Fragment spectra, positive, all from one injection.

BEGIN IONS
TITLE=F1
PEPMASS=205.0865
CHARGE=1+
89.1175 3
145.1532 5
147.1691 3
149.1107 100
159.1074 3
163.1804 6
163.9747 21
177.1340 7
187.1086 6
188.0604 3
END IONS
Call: Best ion formula, uncertain: C12H13O3+. A better scan would help confirm this. Much of the strong signal is not assigned to this ion. Retention time: 31.5 min.

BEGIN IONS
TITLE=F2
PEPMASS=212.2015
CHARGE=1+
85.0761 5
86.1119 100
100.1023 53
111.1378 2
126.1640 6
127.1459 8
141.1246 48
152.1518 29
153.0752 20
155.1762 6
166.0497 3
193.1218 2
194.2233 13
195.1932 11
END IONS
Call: Best ion formula, uncertain: C13H26NO+. A better scan would help confirm this. Much of the strong signal is not assigned to this ion. Retention time: 31.5 min.

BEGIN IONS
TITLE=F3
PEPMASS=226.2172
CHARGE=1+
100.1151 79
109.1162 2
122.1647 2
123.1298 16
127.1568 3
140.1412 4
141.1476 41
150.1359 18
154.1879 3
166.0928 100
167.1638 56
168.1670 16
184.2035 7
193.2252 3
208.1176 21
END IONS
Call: Best ion formula, uncertain: C14H28NO+. A better scan would help confirm this. Much of the strong signal is not assigned to this ion. Retention time: 31.6 min.

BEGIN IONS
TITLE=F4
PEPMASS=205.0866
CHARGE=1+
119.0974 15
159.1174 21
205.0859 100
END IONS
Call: Best ion formula, uncertain: C12H13O3+. A better scan would help confirm this. Retention time: 31.7 min.

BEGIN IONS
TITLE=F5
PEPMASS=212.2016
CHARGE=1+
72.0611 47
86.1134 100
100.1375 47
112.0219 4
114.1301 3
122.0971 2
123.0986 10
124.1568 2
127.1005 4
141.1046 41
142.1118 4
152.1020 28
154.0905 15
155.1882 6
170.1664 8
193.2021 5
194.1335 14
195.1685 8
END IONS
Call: Best ion formula, uncertain: C13H26NO+. A better scan would help confirm this. Much of the strong signal is not assigned to this ion. Retention time: 31.7 min.

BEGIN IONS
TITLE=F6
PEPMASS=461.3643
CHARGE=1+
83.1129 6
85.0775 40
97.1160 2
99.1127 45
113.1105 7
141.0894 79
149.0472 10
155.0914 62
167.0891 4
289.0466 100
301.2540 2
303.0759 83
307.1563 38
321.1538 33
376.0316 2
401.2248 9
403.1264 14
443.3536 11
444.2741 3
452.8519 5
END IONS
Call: Best ion formula, uncertain: C29H49O4+. This spectrum alone may not be enough to confirm it. Much of the strong signal is not assigned to this ion. Retention time: 31.7 min.

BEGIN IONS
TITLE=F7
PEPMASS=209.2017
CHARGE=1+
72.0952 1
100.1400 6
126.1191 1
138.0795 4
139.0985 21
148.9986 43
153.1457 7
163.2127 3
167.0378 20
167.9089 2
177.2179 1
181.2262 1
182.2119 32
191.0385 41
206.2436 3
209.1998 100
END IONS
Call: Best ion formula, uncertain: C13H25N2+. A better scan would help confirm this. Retention time: 31.8 min.

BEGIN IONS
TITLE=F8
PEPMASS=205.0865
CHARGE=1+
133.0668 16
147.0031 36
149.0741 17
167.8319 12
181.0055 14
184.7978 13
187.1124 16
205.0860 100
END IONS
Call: Best ion formula, uncertain: C12H13O3+. A better scan would help confirm this. Retention time: 31.8 min.

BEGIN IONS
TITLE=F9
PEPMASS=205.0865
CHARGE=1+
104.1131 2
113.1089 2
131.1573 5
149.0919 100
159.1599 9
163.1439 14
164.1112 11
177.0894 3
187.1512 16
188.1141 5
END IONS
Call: Best ion formula, uncertain: C12H13O3+. A better scan would help confirm this. Much of the strong signal is not assigned to this ion. Retention time: 31.9 min.

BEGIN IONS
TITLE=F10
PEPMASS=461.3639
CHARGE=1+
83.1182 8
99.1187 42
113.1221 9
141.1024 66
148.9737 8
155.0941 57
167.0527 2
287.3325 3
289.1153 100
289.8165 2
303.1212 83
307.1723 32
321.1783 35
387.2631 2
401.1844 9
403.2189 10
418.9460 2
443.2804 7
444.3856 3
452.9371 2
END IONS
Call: Best ion formula, uncertain: C29H49O4+. This ion alone may not settle the call. Much of the strong signal is not assigned to this ion. Retention time: 31.9 min.

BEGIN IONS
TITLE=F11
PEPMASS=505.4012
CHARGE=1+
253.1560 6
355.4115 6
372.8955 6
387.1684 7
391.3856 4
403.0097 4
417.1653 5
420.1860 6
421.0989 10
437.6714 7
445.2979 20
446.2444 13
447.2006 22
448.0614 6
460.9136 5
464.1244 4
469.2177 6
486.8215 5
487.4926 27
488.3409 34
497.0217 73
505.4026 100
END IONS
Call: Best ion formula, uncertain: C30H53N2O4+. A better scan would help confirm this. Much of the strong signal is not assigned to this ion. Retention time: 32.0 min.

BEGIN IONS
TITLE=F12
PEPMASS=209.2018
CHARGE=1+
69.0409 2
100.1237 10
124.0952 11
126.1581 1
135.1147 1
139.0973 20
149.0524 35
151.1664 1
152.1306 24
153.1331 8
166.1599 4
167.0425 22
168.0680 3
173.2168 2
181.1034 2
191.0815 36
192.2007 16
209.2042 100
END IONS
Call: Best ion formula, uncertain: C13H25N2+. A better scan would help confirm this. Retention time: 32.0 min.

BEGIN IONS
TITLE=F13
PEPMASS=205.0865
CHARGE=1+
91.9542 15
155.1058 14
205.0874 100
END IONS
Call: Best ion formula, uncertain: C12H13O3+. A better scan would help confirm this. Retention time: 32.0 min.

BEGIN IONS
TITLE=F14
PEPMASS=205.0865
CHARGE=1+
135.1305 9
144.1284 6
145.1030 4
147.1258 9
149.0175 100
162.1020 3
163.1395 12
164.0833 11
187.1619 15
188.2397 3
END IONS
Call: Composition C12H13O3+; not identified further. A better scan would help confirm this. Much of the strong signal is not assigned to this ion. Retention time: 32.0 min.

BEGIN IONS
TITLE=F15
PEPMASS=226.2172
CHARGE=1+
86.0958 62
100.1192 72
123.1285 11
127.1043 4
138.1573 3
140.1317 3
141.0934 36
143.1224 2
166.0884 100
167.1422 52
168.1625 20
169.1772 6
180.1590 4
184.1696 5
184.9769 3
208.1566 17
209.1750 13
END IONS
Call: Best ion formula, uncertain: C14H28NO+. A better scan would help confirm this. Retention time: 32.2 min.

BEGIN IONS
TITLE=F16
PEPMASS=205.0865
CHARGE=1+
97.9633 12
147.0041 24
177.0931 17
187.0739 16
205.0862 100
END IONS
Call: Composition C12H13O3+; not identified further. A better scan would help confirm this. Retention time: 32.2 min.

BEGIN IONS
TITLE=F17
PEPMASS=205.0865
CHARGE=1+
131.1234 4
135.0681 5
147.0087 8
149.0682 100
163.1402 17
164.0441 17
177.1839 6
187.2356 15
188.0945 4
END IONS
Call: Best ion formula, uncertain: C12H13O3+. A better scan would help confirm this. Much of the strong signal is not assigned to this ion. Retention time: 32.2 min.

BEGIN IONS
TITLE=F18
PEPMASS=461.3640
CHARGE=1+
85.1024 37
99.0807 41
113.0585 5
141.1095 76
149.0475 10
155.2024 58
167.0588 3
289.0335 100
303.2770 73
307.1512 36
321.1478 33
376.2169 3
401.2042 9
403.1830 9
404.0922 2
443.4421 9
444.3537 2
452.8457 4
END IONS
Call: Best ion formula, uncertain: C29H49O4+. This ion alone may not settle the call. Much of the strong signal is not assigned to this ion. Retention time: 32.3 min.

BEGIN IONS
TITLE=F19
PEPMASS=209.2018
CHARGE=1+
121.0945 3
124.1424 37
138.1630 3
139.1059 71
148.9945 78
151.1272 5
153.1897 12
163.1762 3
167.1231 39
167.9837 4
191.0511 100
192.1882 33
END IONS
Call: Best ion formula, uncertain: C13H25N2+. A better scan would help confirm this. Retention time: 32.4 min.

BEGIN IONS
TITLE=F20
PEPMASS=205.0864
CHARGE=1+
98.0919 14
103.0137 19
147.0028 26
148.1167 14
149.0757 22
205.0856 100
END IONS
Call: Best ion formula, uncertain: C12H13O3+. Retention time: 32.4 min.

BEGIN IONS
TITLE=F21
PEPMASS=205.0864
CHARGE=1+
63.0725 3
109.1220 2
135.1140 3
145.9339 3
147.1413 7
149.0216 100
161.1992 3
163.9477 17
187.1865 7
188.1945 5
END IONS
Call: Best ion formula, uncertain: C12H13O3+. Much of the strong signal is not assigned to this ion. Retention time: 32.4 min.

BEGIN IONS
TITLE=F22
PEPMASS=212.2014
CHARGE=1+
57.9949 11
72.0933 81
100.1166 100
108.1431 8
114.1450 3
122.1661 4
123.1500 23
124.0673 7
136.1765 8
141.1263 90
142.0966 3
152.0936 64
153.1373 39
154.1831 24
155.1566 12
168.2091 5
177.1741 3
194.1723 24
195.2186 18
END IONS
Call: Best ion formula, uncertain: C13H26NO+. Retention time: 32.4 min.

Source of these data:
MS platform: LTQ Velos ETD
Study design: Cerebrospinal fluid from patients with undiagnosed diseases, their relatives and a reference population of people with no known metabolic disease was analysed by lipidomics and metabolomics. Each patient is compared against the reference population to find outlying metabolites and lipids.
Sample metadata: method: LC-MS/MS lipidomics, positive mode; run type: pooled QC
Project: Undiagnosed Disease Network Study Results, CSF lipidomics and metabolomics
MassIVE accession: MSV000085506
